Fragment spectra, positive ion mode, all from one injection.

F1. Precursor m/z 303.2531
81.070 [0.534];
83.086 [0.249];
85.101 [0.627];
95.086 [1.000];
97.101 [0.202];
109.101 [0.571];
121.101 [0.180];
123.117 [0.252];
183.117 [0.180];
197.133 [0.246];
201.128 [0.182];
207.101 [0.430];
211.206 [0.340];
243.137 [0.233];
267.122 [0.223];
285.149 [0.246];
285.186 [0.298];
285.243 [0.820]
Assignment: Tentatively the lipid MG 14:0 (C17H34O4, [M+H]+). Estimated probability 0.61. Observed at 9.7 min.
Annotated peaks: 81.070 C6H9+; 83.086 C6H11+; 85.101 C6H13+; 95.086 C7H11+; 97.101 C7H13+; 109.101 C8H13+; 121.101 C9H13+; 123.117 C9H15+; 211.206 C14H27O+; 285.243 C17H33O3+

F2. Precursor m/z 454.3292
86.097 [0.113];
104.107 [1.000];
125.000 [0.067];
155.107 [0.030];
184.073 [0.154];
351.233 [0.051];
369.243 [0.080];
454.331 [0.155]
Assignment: Probably LPC O-14:0, C22H48NO6P, as [M+H]+. Estimated probability 0.78. Observed at 9.8 min.
Annotated peaks: 86.097 C5H12N+; 104.107 C5H14NO+; 125.000 C2H6O4P+; 184.073 C5H15NO4P+; 454.331 C22H49NO6P+ (precursor)

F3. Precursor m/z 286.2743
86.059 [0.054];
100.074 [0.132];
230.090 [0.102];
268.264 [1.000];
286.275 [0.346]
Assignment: The ion is C17H36NO2+. This scan alone may not settle the call. Estimated probability 0.98. Observed at 9.6 min.
Annotated peaks: 268.264 C17H34NO+; 286.275 C17H36NO2+ (precursor)

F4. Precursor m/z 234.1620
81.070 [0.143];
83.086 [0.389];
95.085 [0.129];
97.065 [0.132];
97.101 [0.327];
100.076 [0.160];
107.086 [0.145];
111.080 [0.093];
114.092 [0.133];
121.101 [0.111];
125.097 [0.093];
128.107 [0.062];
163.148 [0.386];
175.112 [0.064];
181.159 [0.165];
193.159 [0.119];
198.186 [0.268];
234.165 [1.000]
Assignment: Neutral losses: HCl to 198.186. Small ions: 163.148 C12H19+, 128.107 C7H14NO+, 121.101 C9H13+, 114.092 C6H12NO+, 107.086 C8H11+, 100.076 C5H10NO+, 97.101 C7H13+, 97.065 C6H9O+, 83.086 C6H11+, 81.070 C6H9+. Observed at 9.8 min.

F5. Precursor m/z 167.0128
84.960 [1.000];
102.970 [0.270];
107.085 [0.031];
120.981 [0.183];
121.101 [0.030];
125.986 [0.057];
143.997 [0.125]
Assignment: Likely inorganic or metal-containing ion. Estimated probability 0.80. Observed at 9.5 min.

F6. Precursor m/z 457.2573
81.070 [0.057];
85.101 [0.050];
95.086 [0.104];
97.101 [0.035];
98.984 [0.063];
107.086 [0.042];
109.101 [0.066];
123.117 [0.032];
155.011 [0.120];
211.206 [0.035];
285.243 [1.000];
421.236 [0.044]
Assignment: Probably LPG 14:0, C20H41O9P, as [M+H]+. Estimated probability 0.86. Observed at 9.8 min.
Annotated peaks: 81.070 C6H9+; 85.101 C6H13+; 95.086 C7H11+; 98.984 H4O4P+; 107.086 C8H11+; 109.101 C8H13+; 155.011 C3H8O5P+; 285.243 C17H33O3+; 421.236 C20H38O7P+

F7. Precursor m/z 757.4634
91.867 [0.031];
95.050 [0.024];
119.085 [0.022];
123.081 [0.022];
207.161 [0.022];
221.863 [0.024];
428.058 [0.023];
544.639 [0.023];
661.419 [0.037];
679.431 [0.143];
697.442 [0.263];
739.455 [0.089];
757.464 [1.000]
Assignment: C42H65N2O10+; most likely C42H64N2O10 as [M+H]+. No structure assigned. Estimated probability 0.71. Observed at 9.5 min.
Annotated peaks: 95.050 C6H7O+; 119.085 C9H11+; 123.081 C8H11O+; 661.419 C37H59NO9+•; 679.431 C40H59N2O7+; 697.442 C40H61N2O8+; 739.455 C42H63N2O9+; 757.464 C42H65N2O10+ (precursor)
Ranked candidates for C42H64N2O10 [M+H]+: CNCCNCC1(O)C2OC(=O)C=C2C2C(CC3(O)C2(C)CCC2C3(O)CC3CC(C(C)C4CCCC4)CCC4C(O)CCC2(C=O)C34OC(C)=O)C1O (in silico) 0.05; CNCCNCC1(O)C2OC(=O)C=C2C2C(CC3(OC(C)=O)C2(C)CCC2C3(O)CC3CC(C(C)C4CCCC4)CCC4C(O)CCC2(C=O)C34O)C1O (in silico) 0.03; CNCCNCC1(O)C2OC(=O)C=C2C2C(CC3(O)C2(C)CCC2C3(O)CC3CC(C(C)C4CCCC4)CCC4C(OC(C)=O)CCC2(C=O)C34O)C1O (in silico) 0.03; not listed 0.89

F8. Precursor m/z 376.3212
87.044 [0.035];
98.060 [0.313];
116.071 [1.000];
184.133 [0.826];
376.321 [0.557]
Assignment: C24H42NO2+; most likely C24H41NO2 as [M+H]+. No structure assigned. Estimated probability 0.74. Observed at 9.5 min.
Annotated peaks: 98.060 C5H8NO+; 116.071 C5H10NO2+; 184.133 C10H18NO2+; 376.321 C24H42NO2+ (precursor)

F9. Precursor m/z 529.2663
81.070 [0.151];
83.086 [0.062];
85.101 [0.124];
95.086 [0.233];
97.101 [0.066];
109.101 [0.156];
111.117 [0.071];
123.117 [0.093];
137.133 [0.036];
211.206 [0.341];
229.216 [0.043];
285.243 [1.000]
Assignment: Probably SQMG 14:0, C23H44O11S, as [M+H]+. Estimated probability 0.82. Observed at 9.6 min.
Annotated peaks: 81.070 C6H9+; 83.086 C6H11+; 85.101 C6H13+; 95.086 C7H11+; 97.101 C7H13+; 109.101 C8H13+; 111.117 C8H15+; 123.117 C9H15+; 211.206 C14H27O+; 229.216 C14H29O2+; 285.243 C17H33O3+

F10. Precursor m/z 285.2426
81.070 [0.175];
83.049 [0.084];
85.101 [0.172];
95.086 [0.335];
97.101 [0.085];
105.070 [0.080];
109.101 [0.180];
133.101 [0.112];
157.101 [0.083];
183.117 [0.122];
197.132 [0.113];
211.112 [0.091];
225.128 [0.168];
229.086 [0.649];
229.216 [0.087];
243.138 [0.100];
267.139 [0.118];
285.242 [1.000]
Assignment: Tentative composition C17H33O3+. Observed at 9.7 min.

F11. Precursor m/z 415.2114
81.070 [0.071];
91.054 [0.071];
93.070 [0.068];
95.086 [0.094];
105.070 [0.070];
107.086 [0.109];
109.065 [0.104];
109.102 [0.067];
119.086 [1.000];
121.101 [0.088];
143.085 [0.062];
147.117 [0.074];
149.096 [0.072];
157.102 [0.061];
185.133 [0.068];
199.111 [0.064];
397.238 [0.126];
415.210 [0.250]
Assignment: [M+H]+ of C24H30O6; probably Eplerenone, COC(=O)C1CC2=CC(=O)CCC2(C)C23OC2CC2(C)C(CCC24CCC(=O)O4)C13 or a near isomer. This scan alone may not settle the call. Estimated probability 0.75. Observed at 9.7 min.
Annotated peaks: 81.070 C6H9+; 91.054 C7H7+; 93.070 C7H9+; 95.086 C7H11+; 105.070 C8H9+; 107.086 C8H11+; 109.065 C7H9O+; 109.102 C8H13+; 119.086 C9H11+; 121.101 C9H13+; 143.085 C11H11+; 147.117 C11H15+; 149.096 C10H13O+; 157.102 C12H13+; 185.133 C14H17+; 199.111 C14H15O+; 415.210 C24H31O6+ (precursor)
Ranked candidates: Eplerenone, COC(=O)C1CC2=CC(=O)CCC2(C)C23OC2CC2(C)C(CCC24CCC(=O)O4)C13 as [M+H]+ 0.40; Dimethyldibenzylidene sorbitol, Cc1ccc(C2OC3COC(c4ccc(C)c(C)c4)OC3C(C(O)CO)O2)cc1C as [M+H]+ 0.07; COC(=O)CC1C2(C)C3=C(C)CCCC3OC2C2OC(=O)C3(C)C=CC(=O)C1(C)C23 as [M+H]+ 0.06; COCC(Cc1ccc(OC)c(OC)c1)C(COC)Cc1cc(OC)c2c(c1)OCO2 as [M+H-H2O]+ 0.03; CC(=O)C1CC(=O)C2(C)C1(C)CC(=O)C13OC21C(=O)CC1C(C)(C)C(=O)CCC13C as [M+H]+ 0.03; not listed 0.41

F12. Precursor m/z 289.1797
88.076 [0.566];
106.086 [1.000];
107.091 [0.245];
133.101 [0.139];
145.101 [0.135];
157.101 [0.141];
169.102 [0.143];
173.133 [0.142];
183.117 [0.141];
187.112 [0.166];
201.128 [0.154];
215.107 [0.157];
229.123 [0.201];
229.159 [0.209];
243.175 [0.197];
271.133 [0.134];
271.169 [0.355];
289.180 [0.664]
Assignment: The ion is C18H25O3+. Estimated probability 0.98. Observed at 9.3 min.
Annotated peaks: 133.101 C10H13+; 145.101 C11H13+; 157.101 C12H13+; 169.102 C13H13+; 173.133 C13H17+; 183.117 C14H15+; 187.112 C13H15O+; 201.128 C14H17O+; 215.107 C14H15O2+; 229.123 C15H17O2+; 229.159 C16H21O+; 243.175 C17H23O+; 271.169 C18H23O2+; 289.180 C18H25O3+ (precursor)

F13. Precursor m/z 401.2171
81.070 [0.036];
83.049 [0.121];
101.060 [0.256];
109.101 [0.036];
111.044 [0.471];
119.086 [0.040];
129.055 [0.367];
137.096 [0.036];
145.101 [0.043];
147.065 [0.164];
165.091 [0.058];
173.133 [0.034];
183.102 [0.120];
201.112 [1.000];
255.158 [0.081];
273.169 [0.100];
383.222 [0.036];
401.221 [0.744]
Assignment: The ion at 201.112 would be the monomer if this is a proton-bound dimer. Ranked ion formulas (unconfirmed): C20H33O8+ 0.83. If right, neutral C20H32O8, [M+H]+. Under C20H33O8+: assigned ions: 255.158 C14H23O4+, 201.112 C10H17O4+, 183.102 C10H15O3+, 165.091 C10H13O2+, 147.065 C6H11O4+, 145.101 C11H13+, 129.055 C6H9O3+, 119.086 C9H11+, 111.044 C6H7O2+, 101.060 C5H9O2+, 83.049 C5H7O+. Observed at 9.8 min.

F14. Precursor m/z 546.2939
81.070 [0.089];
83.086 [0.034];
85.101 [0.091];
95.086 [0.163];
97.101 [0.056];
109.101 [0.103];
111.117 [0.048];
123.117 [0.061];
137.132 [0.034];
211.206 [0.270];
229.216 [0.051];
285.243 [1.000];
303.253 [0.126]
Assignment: Tentatively the lipid SQMG 14:0 (C23H44O11S, [M+NH4]+). Estimated probability 0.67. Observed at 9.6 min.
Annotated peaks: 81.070 C6H9+; 85.101 C6H13+; 95.086 C7H11+; 97.101 C7H13+; 109.101 C8H13+; 111.117 C8H15+; 123.117 C9H15+; 211.206 C14H27O+; 229.216 C14H29O2+; 285.243 C17H33O3+; 303.253 C17H35O4+

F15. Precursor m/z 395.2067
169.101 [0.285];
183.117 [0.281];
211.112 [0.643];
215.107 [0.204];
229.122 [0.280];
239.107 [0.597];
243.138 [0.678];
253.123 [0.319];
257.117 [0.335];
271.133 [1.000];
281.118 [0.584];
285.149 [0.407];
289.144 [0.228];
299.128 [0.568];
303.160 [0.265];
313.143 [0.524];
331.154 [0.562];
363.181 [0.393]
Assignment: Reads as calcium adduct ion (CaC15H35N2O7+). Estimated probability 0.56. Observed at 9.3 min.

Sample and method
Source given for the study: environmental samples
Acquired on: Q Exactive
This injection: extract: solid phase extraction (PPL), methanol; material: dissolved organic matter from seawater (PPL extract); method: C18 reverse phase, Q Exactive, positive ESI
Study: Lab ETNP 2017 and 2018
Tags: DOM, marine metabolomes
